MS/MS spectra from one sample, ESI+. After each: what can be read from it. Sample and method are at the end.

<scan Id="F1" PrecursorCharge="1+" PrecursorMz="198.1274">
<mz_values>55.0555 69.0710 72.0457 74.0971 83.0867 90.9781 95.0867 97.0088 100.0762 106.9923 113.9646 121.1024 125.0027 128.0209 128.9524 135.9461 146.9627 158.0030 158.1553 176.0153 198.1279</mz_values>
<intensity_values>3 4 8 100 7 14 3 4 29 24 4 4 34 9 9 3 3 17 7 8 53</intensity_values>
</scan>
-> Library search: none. Formula: undetermined. Small ions: 83.0867 C6H11+, 74.0971 C4H12N+. It comes off at 399 s.

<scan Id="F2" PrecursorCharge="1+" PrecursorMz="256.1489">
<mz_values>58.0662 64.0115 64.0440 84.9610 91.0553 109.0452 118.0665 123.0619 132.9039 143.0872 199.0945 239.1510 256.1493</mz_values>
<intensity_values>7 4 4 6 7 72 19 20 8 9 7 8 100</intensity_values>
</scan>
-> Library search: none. Formula: undetermined. Small ions: 91.0553 C7H7+, 58.0662 C3H8N+. It comes off at 404 s.

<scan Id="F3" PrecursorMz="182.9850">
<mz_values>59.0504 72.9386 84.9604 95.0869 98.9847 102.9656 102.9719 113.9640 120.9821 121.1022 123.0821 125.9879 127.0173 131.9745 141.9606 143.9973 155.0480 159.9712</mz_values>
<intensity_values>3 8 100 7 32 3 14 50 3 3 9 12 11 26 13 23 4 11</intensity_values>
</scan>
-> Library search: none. Formula: undetermined. It comes off at 420 s.

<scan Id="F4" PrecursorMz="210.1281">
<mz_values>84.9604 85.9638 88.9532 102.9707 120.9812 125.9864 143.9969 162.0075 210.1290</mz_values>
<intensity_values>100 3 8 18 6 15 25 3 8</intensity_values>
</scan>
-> Reads as calcium adduct ion (CaC11H22O+). It comes off at 423 s.

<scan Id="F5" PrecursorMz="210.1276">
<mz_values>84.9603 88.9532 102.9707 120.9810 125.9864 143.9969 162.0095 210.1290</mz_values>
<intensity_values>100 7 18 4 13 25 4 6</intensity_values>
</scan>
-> Reads as calcium adduct ion (CaC11H22O+). It comes off at 459 s.

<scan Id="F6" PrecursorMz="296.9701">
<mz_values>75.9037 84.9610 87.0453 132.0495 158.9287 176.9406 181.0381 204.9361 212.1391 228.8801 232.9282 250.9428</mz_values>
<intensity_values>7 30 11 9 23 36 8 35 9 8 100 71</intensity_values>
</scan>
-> Reads as inorganic or metal-containing ion. It comes off at 461 s.

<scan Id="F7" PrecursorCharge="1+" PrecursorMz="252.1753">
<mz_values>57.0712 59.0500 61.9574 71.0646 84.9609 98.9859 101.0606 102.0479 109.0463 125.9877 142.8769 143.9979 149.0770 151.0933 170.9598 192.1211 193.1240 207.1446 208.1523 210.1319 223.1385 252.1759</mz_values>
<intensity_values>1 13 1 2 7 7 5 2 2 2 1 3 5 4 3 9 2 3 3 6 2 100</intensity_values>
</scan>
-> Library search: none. Formula: undetermined. Small ions: 59.0500 C3H7O+, 57.0712 C4H9+. It comes off at 461 s.

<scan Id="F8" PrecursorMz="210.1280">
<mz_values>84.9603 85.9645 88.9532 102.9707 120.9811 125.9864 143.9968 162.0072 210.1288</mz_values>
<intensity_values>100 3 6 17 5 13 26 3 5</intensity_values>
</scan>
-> Reads as calcium adduct ion (CaC11H22O+). It comes off at 501 s.

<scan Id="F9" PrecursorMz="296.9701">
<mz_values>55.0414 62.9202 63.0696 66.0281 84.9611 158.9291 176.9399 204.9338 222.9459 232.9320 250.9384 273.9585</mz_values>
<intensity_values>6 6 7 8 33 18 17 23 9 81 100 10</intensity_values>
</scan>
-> Reads as inorganic or metal-containing ion. It comes off at 530 s.

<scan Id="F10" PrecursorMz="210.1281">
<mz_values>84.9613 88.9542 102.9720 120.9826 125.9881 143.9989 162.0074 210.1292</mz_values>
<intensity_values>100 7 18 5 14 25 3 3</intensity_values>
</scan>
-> Reads as calcium adduct ion (CaC11H22O+). It comes off at 545 s.

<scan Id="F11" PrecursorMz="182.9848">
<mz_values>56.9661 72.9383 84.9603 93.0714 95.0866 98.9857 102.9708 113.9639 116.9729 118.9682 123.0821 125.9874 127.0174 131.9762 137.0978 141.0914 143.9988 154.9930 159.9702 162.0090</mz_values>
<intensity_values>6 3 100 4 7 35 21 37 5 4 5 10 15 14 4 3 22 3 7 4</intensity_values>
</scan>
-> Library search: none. Formula: undetermined. It comes off at 549 s.

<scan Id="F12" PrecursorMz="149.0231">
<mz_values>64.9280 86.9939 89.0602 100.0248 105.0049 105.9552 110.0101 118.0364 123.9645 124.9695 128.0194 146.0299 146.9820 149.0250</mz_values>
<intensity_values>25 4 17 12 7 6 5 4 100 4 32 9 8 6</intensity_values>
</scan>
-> Tentative composition C8H5O3+. This spectrum alone may not be enough to confirm it. Some main peaks are unassigned, so the spectrum may be mixed. It comes off at 586 s.

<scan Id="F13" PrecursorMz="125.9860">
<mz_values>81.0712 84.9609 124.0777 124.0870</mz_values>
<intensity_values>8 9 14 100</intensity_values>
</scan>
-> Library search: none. Formula: undetermined. It comes off at 594 s.

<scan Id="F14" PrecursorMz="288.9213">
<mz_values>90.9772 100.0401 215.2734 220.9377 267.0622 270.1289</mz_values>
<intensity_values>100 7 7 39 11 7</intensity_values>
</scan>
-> Reads as inorganic or metal-containing ion. It comes off at 606 s.

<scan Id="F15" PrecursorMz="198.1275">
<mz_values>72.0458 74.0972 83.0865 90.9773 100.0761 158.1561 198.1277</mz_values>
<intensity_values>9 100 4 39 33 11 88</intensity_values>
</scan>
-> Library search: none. Formula: undetermined. Small ions: 74.0972 C4H12N+. It comes off at 675 s.

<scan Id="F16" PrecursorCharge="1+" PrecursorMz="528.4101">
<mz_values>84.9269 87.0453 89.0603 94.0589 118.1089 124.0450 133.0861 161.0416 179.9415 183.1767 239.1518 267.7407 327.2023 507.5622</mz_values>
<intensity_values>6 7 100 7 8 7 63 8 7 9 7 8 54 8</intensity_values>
<ann>"" "C4H7O2+" "C4H9O2+" "" "" "" "C6H13O3+" "" "" "C12H23O+" "C10H23O6+" "" "C14H31O8+" ""</ann>
</scan>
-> Likely formula C26H54O9 ([M+NH4]+, ion C26H58NO9+). This scan alone may not settle the call. It comes off at 684 s.
Candidates for C26H54O9 [M+NH4]+, with the chance of each: 13% CCCCCCCCCCC(O)COCCOCCOCCOCCOCCOCCOCCO; 4% OCCCCCCCCCCCCOCCOCCOCCOCCOCCOCCOCCO (in silico); 83% none of these

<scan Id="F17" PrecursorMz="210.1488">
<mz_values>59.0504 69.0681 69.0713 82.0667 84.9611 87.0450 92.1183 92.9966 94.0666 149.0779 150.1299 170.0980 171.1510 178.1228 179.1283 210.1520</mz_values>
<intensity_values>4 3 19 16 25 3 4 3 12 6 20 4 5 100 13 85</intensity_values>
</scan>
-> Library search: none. Formula candidates: C12H20NO2+, score 0.75. The first would be C12H19NO2 as [M+H]+. Under C12H20NO2+: fragments: 178.1228 C11H16NO+, 150.1299 C10H16N+, 94.0666 C6H8N+, 82.0667 C5H8N+, 69.0713 C5H9+, 59.0504 C3H7O+. Precursor loses CH4O to 178.1228. It comes off at 686 s.

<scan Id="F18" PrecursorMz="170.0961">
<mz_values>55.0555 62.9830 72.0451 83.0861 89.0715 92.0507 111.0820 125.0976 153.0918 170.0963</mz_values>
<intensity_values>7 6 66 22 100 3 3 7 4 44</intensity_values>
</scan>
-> Ion formula C12H12N+; adduct and structure open. Some main peaks are unassigned, so the spectrum may be mixed. It comes off at 695 s.

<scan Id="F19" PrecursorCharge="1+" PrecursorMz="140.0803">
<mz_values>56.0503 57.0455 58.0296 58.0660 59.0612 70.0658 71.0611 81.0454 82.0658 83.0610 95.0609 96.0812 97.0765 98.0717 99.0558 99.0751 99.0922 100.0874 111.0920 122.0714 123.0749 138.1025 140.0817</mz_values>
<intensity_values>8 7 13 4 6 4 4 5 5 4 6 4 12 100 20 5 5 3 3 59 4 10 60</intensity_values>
<ann>"C3H6N+ (loss of C3H4N2O)" "C2H5N2+ (loss of C4H5NO)" "C2H4NO+ (loss of C4H6N2)" "" "C2H7N2+ (loss of C4H3NO)" "C4H8N+ (loss of C2H2N2O)" "C3H7N2+ (loss of C3H3NO)" "C4H5N2+ (loss of C2H5NO)" "C5H8N+ (loss of CH2N2O)" "C4H7N2+ (loss of C2H3NO)" "C5H7N2+ (loss of CH3NO)" "" "C5H9N2+ (loss of HNCO)" "C4H8N3+ (loss of C2H2O)" "C4H7N2O+ (loss of C2H3N)" "" "" "" "" "C6H8N3+ (loss of H2O)" "" "" "C6H10N3O+ (precursor)"</ann>
</scan>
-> Likely formula C6H9N3O ([M+H]+, ion C6H10N3O+). It comes off at 721 s.

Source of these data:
Source given for the study: Law enforcement seizures, Powder
Preparation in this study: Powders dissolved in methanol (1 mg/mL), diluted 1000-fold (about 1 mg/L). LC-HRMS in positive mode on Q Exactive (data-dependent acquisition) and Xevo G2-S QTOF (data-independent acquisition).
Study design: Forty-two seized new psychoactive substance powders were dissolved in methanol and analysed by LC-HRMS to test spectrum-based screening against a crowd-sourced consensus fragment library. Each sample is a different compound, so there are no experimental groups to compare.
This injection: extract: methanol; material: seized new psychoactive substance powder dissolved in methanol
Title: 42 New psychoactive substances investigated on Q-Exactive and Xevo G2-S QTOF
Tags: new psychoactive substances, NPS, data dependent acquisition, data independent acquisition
